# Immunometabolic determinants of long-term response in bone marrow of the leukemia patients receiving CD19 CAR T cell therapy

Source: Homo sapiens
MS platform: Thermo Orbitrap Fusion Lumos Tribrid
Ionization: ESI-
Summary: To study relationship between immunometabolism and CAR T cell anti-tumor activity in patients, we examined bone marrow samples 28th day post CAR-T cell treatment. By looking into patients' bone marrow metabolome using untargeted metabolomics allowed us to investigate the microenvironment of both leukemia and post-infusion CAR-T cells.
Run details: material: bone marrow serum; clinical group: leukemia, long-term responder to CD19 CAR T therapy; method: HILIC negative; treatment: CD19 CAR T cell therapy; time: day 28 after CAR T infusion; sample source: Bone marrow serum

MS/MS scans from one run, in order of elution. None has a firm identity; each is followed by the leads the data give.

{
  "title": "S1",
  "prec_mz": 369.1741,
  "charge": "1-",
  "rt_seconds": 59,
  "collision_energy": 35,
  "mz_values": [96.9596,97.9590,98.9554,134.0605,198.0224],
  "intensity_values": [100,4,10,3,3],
  "ion": ["HO4S-","","","",""]
}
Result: [M-H]- of C19H30O5S; best candidate, uncertain: epiandrosterone sulfate, CC12CCC3C(CCC4CC(OS(=O)(=O)O)CCC43C)C1CCC2=O. Likely class: Steroids and steroid derivatives. This scan alone may not settle the call. Confidence 0.58.
Ranked candidates for C19H30O5S [M-H]-: epiandrosterone sulfate, CC12CCC3C(CCC4CC(OS(=O)(=O)O)CCC43C)C1CCC2=O: 58% | 4-androsten-3beta,17beta-diol 17-sulfate, CC12CCC(O)C=C1CCC1C2CCC2(C)C(OS(=O)(=O)O)CCC12: 7% | CC12CCCCC1=CCC1C2CCC2(C(O)OS(=O)(=O)O)CCCC12: 6% | something else: 29%

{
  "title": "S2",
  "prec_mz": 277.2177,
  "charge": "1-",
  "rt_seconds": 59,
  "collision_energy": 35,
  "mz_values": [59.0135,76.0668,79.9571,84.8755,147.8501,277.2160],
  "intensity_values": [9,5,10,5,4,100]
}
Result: Ion formula C18H29O2-; adduct and structure open. This scan alone may not settle the call.

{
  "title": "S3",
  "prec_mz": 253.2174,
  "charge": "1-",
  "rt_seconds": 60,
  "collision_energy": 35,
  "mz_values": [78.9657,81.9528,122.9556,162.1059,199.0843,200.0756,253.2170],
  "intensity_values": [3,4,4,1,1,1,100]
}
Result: Ion formula C16H29O2-; adduct and structure open.

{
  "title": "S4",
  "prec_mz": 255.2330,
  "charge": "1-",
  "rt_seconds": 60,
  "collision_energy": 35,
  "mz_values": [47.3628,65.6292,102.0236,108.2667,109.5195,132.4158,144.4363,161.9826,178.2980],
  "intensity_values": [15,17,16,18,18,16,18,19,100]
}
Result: Best ion formula, uncertain: C16H31O2-. This scan alone may not settle the call. Some main peaks are unassigned, so the spectrum may be mixed.

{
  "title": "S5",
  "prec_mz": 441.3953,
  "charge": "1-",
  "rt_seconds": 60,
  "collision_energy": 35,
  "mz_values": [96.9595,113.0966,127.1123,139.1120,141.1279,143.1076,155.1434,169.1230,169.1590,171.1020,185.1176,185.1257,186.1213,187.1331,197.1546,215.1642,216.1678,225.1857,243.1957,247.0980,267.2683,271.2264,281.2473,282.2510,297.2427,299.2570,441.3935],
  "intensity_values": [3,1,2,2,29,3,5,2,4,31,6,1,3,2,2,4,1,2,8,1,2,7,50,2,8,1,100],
  "ion": ["","","C8H15O-","","C9H17O-","C8H15O2-","C10H19O-","","C11H21O-","C9H15O3-","C10H17O3-","","","C10H19O3-","C12H21O2-","C12H23O3-","","","C14H27O3-","","C18H35O-","C16H31O3-","C18H33O2-","","C18H33O3-","","C27H53O4- precursor"]
}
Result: [M-H]- of C27H54O4; a weak lead is 16,19-dihydroxyheptacosanoic acid, CCCCCCCCC(O)CCC(O)CCCCCCCCCCCCCCC(=O)O or something close to it. Likely class: Fatty Acyls. Confidence 0.50.

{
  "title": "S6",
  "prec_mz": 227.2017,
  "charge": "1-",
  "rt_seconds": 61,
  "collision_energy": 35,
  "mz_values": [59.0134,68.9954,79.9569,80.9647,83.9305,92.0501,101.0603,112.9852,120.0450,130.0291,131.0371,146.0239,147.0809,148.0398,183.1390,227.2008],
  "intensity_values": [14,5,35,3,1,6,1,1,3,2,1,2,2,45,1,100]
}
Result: Likely formula C14H28O2 ([M-H]-, ion C14H27O2-).

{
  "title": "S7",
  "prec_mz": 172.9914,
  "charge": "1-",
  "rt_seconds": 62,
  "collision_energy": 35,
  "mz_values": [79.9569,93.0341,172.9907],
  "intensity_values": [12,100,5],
  "ion": ["","C6H5O- (loss of SO3)","C6H5O4S- precursor"]
}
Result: Best structure, with high confidence: Phenylsulfate, O=S(=O)(O)Oc1ccccc1 (C6H6O4S, [M-H]-). Likely class: Organic sulfuric acids and derivatives. Confidence 0.94.
Ranked candidates for C6H6O4S [M-H]-: Phenylsulfate, O=S(=O)(O)Oc1ccccc1: 94% | something else: 6%

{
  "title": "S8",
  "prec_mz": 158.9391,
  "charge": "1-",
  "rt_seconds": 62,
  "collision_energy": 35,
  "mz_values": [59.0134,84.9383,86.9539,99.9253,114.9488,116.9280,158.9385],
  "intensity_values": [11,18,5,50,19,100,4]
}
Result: Likely inorganic or metal-containing ion. Confidence 0.80.

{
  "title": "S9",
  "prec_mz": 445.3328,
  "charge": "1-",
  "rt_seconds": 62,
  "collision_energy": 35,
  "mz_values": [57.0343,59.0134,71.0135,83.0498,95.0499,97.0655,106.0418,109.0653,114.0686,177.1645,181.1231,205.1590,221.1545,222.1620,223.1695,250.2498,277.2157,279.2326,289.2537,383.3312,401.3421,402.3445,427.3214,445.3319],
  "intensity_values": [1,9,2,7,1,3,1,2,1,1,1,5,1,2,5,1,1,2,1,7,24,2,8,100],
  "ion": ["C3H5O-","C2H3O2-","C3H3O2-","C5H7O-","C6H7O-","C6H9O-","","C7H9O-","","C13H21-","","C14H21O-","C14H21O2-","","C14H23O2-","","C18H29O2-","C18H31O2-","","C27H43O- (loss of CH2O3)","","","","C28H45O4- precursor"]
}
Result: Likely formula C28H46O4 ([M-H]-, ion C28H45O4-). Confidence 0.96.

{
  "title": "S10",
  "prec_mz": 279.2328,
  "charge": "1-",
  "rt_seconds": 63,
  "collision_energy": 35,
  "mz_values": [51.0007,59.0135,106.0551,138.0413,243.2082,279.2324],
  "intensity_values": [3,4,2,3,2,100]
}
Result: Best ion formula, uncertain: C18H31O2-. May be an in-source fragment.

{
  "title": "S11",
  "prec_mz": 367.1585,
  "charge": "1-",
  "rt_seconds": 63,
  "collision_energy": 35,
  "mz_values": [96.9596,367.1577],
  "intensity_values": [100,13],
  "ion": ["HO4S-","C19H27O5S- precursor"]
}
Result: [M-H]- of C19H28O5S; best candidate, uncertain: dehydroepiandrosterone sulfate, CC12CCC3C(CC=C4CC(OS(=O)(=O)O)CCC43C)C1CCC2=O. Likely class: Steroids and steroid derivatives. This scan alone may not settle the call. Confidence 0.55.
Ranked candidates for C19H28O5S [M-H]-: dehydroepiandrosterone sulfate, CC12CCC3C(CC=C4CC(OS(=O)(=O)O)CCC43C)C1CCC2=O: 55% | CC1CC2C(CC=C3CC(OS(=O)(=O)O)CCC32C)C2CCC(=O)C12: 7% | testosterone sulfate, CC12CCC(=O)C=C1CCC1C2CCC2(C)C(OS(=O)(=O)O)CCC12: 3% | something else: 35%

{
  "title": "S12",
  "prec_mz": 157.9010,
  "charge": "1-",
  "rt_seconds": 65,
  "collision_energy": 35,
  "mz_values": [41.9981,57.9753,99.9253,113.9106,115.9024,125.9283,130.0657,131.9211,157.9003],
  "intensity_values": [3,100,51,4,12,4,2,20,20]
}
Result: Likely inorganic or metal-containing ion. Confidence 0.80.

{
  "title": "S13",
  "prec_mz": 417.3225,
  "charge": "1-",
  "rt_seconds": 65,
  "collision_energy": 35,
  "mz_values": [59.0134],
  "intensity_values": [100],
  "ion": ["C2H3O2-"]
}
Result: Ion formula C23H45O6-; adduct and structure open. This scan alone may not settle the call. Confidence 0.92.

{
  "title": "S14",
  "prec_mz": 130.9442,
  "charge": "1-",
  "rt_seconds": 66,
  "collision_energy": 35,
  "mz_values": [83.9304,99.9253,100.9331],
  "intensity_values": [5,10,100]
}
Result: Likely inorganic or metal-containing ion. Confidence 0.80.

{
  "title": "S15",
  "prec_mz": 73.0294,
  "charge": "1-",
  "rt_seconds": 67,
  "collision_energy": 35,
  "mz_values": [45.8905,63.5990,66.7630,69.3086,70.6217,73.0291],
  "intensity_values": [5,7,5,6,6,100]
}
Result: Best ion formula, uncertain: C3H5O2-. May be an in-source fragment.

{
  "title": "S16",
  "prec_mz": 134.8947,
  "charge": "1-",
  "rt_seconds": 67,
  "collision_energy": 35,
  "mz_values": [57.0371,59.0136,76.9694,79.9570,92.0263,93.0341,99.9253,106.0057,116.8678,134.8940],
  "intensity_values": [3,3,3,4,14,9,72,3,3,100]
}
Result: Likely inorganic or metal-containing ion. This scan alone may not settle the call. Confidence 0.78.

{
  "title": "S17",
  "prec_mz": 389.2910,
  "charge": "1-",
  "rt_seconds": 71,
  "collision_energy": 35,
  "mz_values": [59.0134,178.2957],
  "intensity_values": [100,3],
  "ion": ["C2H3O2-",""]
}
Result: Ion formula C21H41O6-; adduct and structure open. This scan alone may not settle the call. Confidence 0.95.

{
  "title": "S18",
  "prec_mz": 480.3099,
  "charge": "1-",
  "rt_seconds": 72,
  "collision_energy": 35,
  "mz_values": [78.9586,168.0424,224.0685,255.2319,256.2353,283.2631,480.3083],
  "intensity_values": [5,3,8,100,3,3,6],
  "ion": ["O3P-","","C7H15NO5P-","C16H31O2-","","","C23H47NO7P- precursor"]
}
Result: Likely formula C23H48NO7P ([M-H]-, ion C23H47NO7P-). Likely class: Glycerophospholipids. Confidence 0.99.
Ranked candidates for C23H48NO7P [M-H]-: CCCCCCCCCCCCCCCC(=O)OCC(O)COP(=O)(O)OCCN(C)C: 30% | something else: 70%

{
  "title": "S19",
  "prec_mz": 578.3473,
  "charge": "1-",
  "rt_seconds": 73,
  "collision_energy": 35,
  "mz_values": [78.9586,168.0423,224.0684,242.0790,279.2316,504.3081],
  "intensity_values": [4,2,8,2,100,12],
  "ion": ["","","C7H15NO5P-","","C18H31O2-","C25H47NO7P- (loss of C3H6O2)"]
}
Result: Likely the lipid LPC 18:2 (C26H50NO7P, [M+CH3COO]-). Confidence 0.86.
